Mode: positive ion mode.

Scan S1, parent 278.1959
strong (>30%): 101.059 [C5H9O2+] 115.076 [C6H11O2+] 133.087 [C6H13O3+]
medium (5-30%): 55.055 [C4H7+] 67.055 [C5H7+] 69.071 [C5H9+] 74.097 [C4H12N+] 81.071 [C6H9+] 83.050 [C5H7O+] 85.065 [C5H9O+] 86.097 [C5H12N+] 91.055 [C7H7+] 93.070 [C7H9+] 95.086 [C7H11+] 99.044 [C5H7O2+] 105.070 [C8H9+] 109.065 [C7H9O+] 109.101 [C8H13+] 111.080 [C7H11O+] 119.071 [C5H11O3+] 119.086 [C9H11+] 121.102 [C9H13+] 123.117 [C9H15+] 133.101 [C10H13+] 135.081 [C9H11O+] 149.024 149.097 [C10H13O+] 149.133 [C11H17+] 159.117 [C12H15+] 177.127 [C12H17O+] 185.134 199.134 [C11H19O3+] 200.136 232.879 250.893 260.201
Result: Best ion formula, uncertain: C13H28NO5+. Another ion of the same compound would help confirm this. Estimated probability 0.68. Eluted at 167 s.

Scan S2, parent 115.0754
strong (>30%): 55.055 [C4H7+] 71.029 73.065 [C4H9O+] 115.075 [precursor]
medium (5-30%): 56.965 69.070 [C5H9+] 70.065 72.028 72.081 74.931 79.054 [C6H7+] 80.035 83.049 [C5H7O+] 98.097
weak (<5%): 55.018 56.050 56.058 59.050 59.061 62.024 67.029 72.937 74.068 74.097 74.938 81.034 90.948 96.081 97.065 [C6H9O+] 100.024
Result: Ion C6H11O2+, likely [M+H]+ of C6H10O2; structure open. Estimated probability 0.80. Eluted at 167 s.

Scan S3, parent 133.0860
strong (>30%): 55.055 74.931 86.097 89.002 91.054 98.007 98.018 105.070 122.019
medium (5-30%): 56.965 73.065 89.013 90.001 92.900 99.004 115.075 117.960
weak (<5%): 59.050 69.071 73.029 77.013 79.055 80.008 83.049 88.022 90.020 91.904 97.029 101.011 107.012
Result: Mass differences fit C2H4O2 to 73.065. Small ions: 73.065 C4H9O+, 55.055 C4H7+. No formula scored well. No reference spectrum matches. Eluted at 169 s.

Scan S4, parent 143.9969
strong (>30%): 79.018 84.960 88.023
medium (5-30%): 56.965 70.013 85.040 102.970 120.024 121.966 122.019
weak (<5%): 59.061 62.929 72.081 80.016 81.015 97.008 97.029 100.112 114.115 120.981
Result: Small ions: 79.018 C5H3O+. No formula scored well. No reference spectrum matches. Eluted at 169 s.

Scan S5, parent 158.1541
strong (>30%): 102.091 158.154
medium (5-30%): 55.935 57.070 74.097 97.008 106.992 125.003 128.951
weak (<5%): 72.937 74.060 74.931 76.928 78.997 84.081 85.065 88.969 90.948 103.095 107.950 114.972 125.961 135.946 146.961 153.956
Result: Ion C9H20NO+, likely [M+H]+ of C9H19NO; structure open. Eluted at 170 s.

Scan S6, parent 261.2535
strong (>30%): 81.070 [C6H9+] 163.148 181.159 216.196 [C12H26NO2+]
medium (5-30%): 50.064 55.055 [C4H7+] 57.070 [C4H9+] 58.066 [C3H8N+] 64.060 67.055 [C5H7+] 69.070 [C5H9+] 81.034 [C5H5O+] 83.086 [C6H11+] 84.960 93.070 [C7H9+] 95.086 [C7H11+] 95.922 97.065 [C6H9O+] 102.091 [C5H12NO+] 105.070 [C8H9+] 107.086 [C8H11+] 109.065 [C7H9O+] 109.101 [C8H13+] 117.069 119.086 [C9H11+] 121.101 [C9H13+] 123.117 [C9H15+] 133.101 [C10H13+] 183.146 193.139 198.185 [C12H24NO+] 202.107 215.143
Result: Best ion formula, uncertain: C14H33N2O2+. Estimated probability 0.53. Eluted at 171 s.

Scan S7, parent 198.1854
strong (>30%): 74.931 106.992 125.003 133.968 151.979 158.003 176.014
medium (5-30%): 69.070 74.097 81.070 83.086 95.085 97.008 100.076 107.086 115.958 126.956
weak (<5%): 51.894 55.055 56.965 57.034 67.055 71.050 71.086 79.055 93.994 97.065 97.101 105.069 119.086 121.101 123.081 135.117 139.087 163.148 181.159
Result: Composition C12H24NO+; not identified further. This scan alone may not settle the call. Much of the strong signal is not assigned to this ion. Eluted at 171 s.

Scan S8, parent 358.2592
strong (>30%): 60.045 [C2H6NO+] 101.071 158.118 [C8H16NO2+]
medium (5-30%): 59.061 69.034 [C4H5O+] 81.070 [C6H9+] 86.097 [C5H12N+] 93.070 [C7H9+] 95.085 [C7H11+] 97.065 [C6H9O+] 121.065 [C8H9O+] 121.101 [C9H13+] 123.081 [C8H11O+] 125.097 [C8H13O+] 133.102 [C10H13+] 135.081 [C9H11O+] 140.107 [C8H14NO+] 193.122 [C12H17O2+] 225.149 [C13H21O3+] 228.160 [C12H22NO3+] 358.258 [precursor]
weak (<5%): 71.050 [C4H7O+] 79.055 [C6H7+] 83.049 [C5H7O+] 88.039 [C3H6NO2+] 99.081 [C6H11O+] 105.070 [C8H9+] 107.049 [C7H7O+] 109.065 [C7H9O+] 109.101 [C8H13+] 119.086 [C9H11+] 123.117 [C9H15+] 137.060 [C8H9O2+] 145.100 240.198 295.190 [C17H27O4+]
Result: Best ion formula, uncertain: C19H36NO5+. This scan alone may not settle the call. Estimated probability 0.78. Eluted at 172 s.

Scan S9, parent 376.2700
strong (>30%): 69.034 [C4H5O+] 232.170
medium (5-30%): 67.055 [C5H7+] 81.070 [C6H9+] 83.049 [C5H7O+] 87.044 [C4H7O2+] 93.070 [C7H9+] 95.086 [C7H11+] 97.065 [C6H9O+] 99.081 [C6H11O+] 101.060 [C5H9O2+] 107.086 [C8H11+] 109.101 [C8H13+] 111.081 [C7H11O+] 120.081 121.101 [C9H13+] 123.081 [C8H11O+] 137.096 [C9H13O+] 145.102 [C11H13+] 155.071 [C8H11O3+] 168.139 [C10H18NO+] 218.155 273.185 [C18H25O2+] 291.195 [C18H27O3+] 323.220 [C19H31O4+]
weak (<5%): 71.050 125.096 131.086 147.117 149.075 149.133 159.117 [C12H15+] 161.096 170.118 247.147 320.092
Result: Ion C19H38NO6+, likely [M+NH4]+ of C19H34O6; structure open. This scan alone may not settle the call. Estimated probability 0.84. Eluted at 173 s.

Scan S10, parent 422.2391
strong (>30%): 109.101 [C8H13+] 173.118 [C9H17O3+] 229.144 [C12H21O4+] 269.175 [C15H25O4+]
medium (5-30%): 67.055 [C5H7+] 69.034 [C4H5O+] 81.070 [C6H9+] 83.049 [C5H7O+] 83.086 [C6H11+] 87.044 [C4H7O2+] 93.070 [C7H9+] 95.086 [C7H11+] 99.081 [C6H11O+] 105.070 [C8H9+] 107.086 [C8H11+] 119.086 [C9H11+] 121.101 [C9H13+] 125.096 [C8H13O+] 135.117 [C10H15+] 149.133 [C11H17+] 155.070 [C8H11O3+] 155.107 [C9H15O2+] 159.117 [C12H15+] 177.128 [C12H17O+] 247.148 277.216 [C18H29O2+] 351.255 359.201 369.265
weak (<5%): 79.055 [C6H7+] 89.060 [C4H9O2+] 95.049 [C6H7O+] 97.101 [C7H13+] 101.060 [C5H9O2+] 121.065 [C8H9O+] 170.119 [C9H16NO2+]
Result: Ion C19H36NO9+, likely [M+NH4]+ of C19H32O9; structure open. This scan alone may not settle the call. Estimated probability 0.90. Eluted at 174 s.

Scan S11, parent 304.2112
strong (>30%): 55.055 [C4H7+] 69.070 [C5H9+] 81.070 [C6H9+] 83.049 [C5H7O+] 83.086 [C6H11+] 93.070 [C7H9+] 95.086 [C7H11+] 97.065 [C6H9O+] 101.060 [C5H9O2+] 106.086 109.101 [C8H13+] 118.086 119.070 [C5H11O3+] 123.117 [C9H15+] 202.108 [C9H16NO4+] 286.274
medium (5-30%): 57.070 [C4H9+] 59.050 [C3H7O+] 67.055 [C5H7+] 69.034 [C4H5O+] 79.055 [C6H7+] 87.044 [C4H7O2+] 88.076 99.044 [C5H7O2+] 102.091 105.070 [C8H9+] 107.086 [C8H11+] 111.081 [C7H11O+] 115.075 [C6H11O2+] 123.080 [C8H11O+] 125.096 [C8H13O+] 127.076 [C7H11O2+] 135.117 [C10H15+] 137.060 [C8H9O2+] 145.102 [C11H13+] 218.146
Result: Best ion formula, uncertain: C15H30NO5+. This scan alone may not settle the call. Estimated probability 0.85. Eluted at 174 s.

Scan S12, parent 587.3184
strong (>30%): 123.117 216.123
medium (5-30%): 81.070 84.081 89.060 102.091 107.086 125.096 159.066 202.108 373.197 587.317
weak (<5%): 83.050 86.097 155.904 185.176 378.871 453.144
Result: Small ions: 123.117 C9H15+, 107.086 C8H11+, 89.060 C4H9O2+, 84.081 C5H10N+, 81.070 C6H9+. Ranked ion formulas (unconfirmed): C28H47N2O11+ 0.08. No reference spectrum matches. Eluted at 174 s.

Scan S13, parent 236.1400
strong (>30%): 136.053 [C5H11ClNO+] 142.123 [C8H16NO+] 236.142 [precursor]
medium (5-30%): 59.050 [C3H7O+] 69.070 [C5H9+] 79.055 [C6H7+] 81.070 [C6H9+] 91.055 [C7H7+] 93.070 [C7H9+] 95.086 [C7H11+] 96.021 [C2H7ClNO+] 105.070 [C8H9+] 107.086 [C8H11+] 119.086 [C9H11+] 121.102 [C9H13+] 123.117 [C9H15+] 131.086 133.102 159.117 177.055 179.108 184.094
weak (<5%): 57.034 [C3H5O+] 84.960 86.097 [C5H12N+] 95.049 109.065 [C7H9O+] 109.102 [C8H13+] 121.065 123.081 [C8H11O+] 139.985 145.929 173.133 177.091 189.042 219.138
Result: Best ion formula, uncertain: C11H23ClNO2+. This scan alone may not settle the call. Estimated probability 0.68. Eluted at 175 s.
Ranked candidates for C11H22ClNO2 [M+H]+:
- CC1(C)CC(O)CC(C)(C)N1OCCCl (in silico) (12%)
- not listed (88%)

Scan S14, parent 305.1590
strong (>30%): 69.034 [C4H5O+] 83.049 [C5H7O+] 87.044 [C4H7O2+] 101.060 [C5H9O2+] 115.076 [C6H11O2+]
medium (5-30%): 55.055 [C4H7+] 59.050 [C3H7O+] 73.065 [C4H9O+] 105.055 [C4H9O3+] 119.070 [C5H11O3+] 133.086 [C6H13O3+] 155.070 [C8H11O3+]
weak (<5%): 70.037 102.063 116.079 169.086 [C9H13O3+] 173.081 187.097 201.112 219.123
Result: Ion C14H25O7+, likely [M+H]+ of C14H24O7; structure open. Estimated probability 0.82. Eluted at 176 s.

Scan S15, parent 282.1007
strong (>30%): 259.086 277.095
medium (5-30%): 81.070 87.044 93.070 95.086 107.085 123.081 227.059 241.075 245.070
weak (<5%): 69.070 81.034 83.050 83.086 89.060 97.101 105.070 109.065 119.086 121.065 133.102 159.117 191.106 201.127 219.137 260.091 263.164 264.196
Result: Small ions: 107.085 C8H11+, 95.086 C7H11+, 93.070 C7H9+, 87.044 C4H7O2+, 81.070 C6H9+. No formula scored well. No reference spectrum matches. Eluted at 177 s.

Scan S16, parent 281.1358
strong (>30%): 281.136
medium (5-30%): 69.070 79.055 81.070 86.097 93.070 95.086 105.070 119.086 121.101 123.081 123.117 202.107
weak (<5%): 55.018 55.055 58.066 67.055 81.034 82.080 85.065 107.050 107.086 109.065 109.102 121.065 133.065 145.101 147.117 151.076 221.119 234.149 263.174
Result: Small ions: 145.101 C11H13+, 123.117 C9H15+, 123.081 C8H11O+, 121.101 C9H13+, 119.086 C9H11+, 109.102 C8H13+, 107.086 C8H11+, 105.070 C8H9+, 95.086 C7H11+, 93.070 C7H9+, 86.097 C5H12N+, 81.070 C6H9+, 81.034 C5H5O+, 79.055 C6H7+, 69.070 C5H9+, 67.055 C5H7+, 58.066 C3H8N+, 55.055 C4H7+, 55.018 C3H3O+. No formula scored well. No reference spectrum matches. Eluted at 179 s.

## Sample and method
Source given for the study: environmental samples
Mass spectrometer: Q Exactive
Preparation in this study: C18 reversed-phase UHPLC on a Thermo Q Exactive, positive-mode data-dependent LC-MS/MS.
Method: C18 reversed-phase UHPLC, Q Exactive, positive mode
Title: EMP 500 Metabolomics
Accession: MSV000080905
